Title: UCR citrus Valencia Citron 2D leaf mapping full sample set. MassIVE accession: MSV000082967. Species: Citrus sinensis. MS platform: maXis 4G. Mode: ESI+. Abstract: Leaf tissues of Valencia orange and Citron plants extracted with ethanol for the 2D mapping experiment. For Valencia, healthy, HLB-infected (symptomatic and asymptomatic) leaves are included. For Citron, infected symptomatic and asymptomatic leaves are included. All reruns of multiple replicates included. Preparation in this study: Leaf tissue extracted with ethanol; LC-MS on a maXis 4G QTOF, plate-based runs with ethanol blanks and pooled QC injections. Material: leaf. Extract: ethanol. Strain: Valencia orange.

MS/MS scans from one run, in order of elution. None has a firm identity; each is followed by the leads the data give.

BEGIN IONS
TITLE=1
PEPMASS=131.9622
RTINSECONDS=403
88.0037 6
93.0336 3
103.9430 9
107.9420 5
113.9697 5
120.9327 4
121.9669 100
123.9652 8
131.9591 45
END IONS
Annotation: Reads as inorganic or metal-containing ion. A better scan would help confirm this.

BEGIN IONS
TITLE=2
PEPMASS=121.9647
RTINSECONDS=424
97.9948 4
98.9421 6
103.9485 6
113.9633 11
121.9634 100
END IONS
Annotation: Reads as inorganic or metal-containing ion. A better scan would help confirm this.

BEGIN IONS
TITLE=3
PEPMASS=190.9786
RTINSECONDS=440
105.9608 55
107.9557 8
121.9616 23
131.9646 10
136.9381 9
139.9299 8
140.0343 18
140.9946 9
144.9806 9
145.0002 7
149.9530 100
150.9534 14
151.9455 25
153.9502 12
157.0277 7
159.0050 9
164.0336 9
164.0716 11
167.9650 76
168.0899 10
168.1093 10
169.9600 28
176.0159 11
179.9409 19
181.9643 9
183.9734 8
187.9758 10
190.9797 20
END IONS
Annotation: Reads as inorganic or metal-containing ion.

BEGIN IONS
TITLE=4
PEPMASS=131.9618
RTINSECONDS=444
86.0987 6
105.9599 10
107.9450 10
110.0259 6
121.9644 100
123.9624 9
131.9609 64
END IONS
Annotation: Reads as inorganic or metal-containing ion. A better scan would help confirm this.

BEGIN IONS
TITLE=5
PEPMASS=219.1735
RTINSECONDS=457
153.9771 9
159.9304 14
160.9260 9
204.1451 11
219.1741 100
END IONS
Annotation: Tentative composition C15H23O+. A better scan would help confirm this.

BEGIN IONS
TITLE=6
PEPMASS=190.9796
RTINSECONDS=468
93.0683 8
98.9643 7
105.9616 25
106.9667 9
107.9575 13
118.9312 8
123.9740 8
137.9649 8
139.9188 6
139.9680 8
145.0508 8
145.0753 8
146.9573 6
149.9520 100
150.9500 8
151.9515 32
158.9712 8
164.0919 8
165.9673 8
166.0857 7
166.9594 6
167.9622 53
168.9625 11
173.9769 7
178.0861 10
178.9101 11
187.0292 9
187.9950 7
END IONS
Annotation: Reads as inorganic or metal-containing ion.

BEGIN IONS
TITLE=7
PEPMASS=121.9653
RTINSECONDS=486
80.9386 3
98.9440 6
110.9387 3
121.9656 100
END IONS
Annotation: Reads as inorganic or metal-containing ion. A better scan would help confirm this.

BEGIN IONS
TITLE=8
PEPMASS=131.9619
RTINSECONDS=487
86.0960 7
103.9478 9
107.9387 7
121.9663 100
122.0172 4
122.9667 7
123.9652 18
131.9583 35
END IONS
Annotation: Reads as inorganic or metal-containing ion.

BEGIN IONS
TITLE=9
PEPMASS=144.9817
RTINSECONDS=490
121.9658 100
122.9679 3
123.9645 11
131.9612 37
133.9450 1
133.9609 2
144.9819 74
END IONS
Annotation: Reads as inorganic or metal-containing ion.

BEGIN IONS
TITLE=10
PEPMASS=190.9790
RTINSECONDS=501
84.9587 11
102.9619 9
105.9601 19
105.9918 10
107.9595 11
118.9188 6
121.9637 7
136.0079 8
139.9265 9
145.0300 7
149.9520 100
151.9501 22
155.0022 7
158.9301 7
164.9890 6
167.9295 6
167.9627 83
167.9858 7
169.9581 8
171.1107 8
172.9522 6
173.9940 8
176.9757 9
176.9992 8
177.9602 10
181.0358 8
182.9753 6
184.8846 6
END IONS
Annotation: Reads as inorganic or metal-containing ion.

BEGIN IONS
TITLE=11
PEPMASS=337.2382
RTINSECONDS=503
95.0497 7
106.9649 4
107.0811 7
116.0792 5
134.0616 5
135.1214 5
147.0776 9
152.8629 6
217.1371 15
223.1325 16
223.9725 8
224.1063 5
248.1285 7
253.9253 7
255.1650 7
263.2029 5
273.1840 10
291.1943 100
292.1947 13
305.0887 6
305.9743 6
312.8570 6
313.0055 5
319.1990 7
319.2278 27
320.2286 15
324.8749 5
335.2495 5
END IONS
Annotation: C20H33O4+; most likely C20H32O4 as [M+H]+. No structure assigned.
Annotated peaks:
  319.2278: C20H31O3+ (H2O lost)
  291.1943: C18H27O3+ (C2H6O lost)
  273.1840: C18H25O2+ (C2H8O2 lost)
  223.1325: C13H19O3+ (C7H14O lost)
  95.0497: C6H7O+

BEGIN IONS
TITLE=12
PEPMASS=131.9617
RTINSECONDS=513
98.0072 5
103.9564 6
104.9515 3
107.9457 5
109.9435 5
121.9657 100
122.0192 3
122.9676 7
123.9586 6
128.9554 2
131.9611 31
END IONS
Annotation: Reads as inorganic or metal-containing ion. A better scan would help confirm this.

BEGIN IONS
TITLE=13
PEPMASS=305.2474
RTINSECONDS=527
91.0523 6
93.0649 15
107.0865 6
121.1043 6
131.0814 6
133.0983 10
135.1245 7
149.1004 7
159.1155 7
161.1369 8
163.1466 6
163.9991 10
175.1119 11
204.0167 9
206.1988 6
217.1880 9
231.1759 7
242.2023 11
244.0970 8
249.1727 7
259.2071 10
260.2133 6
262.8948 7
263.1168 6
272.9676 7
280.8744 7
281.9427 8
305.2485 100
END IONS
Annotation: The ion is C20H33O2+.

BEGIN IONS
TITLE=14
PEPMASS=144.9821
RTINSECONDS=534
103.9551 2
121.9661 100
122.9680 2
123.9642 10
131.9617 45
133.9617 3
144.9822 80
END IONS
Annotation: Reads as inorganic or metal-containing ion.

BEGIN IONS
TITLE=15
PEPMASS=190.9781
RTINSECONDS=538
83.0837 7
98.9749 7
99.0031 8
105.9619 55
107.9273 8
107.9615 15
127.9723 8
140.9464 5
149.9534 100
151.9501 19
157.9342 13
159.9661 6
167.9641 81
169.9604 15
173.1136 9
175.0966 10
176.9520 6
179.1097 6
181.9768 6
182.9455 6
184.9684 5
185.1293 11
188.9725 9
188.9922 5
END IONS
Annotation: Reads as inorganic or metal-containing ion.
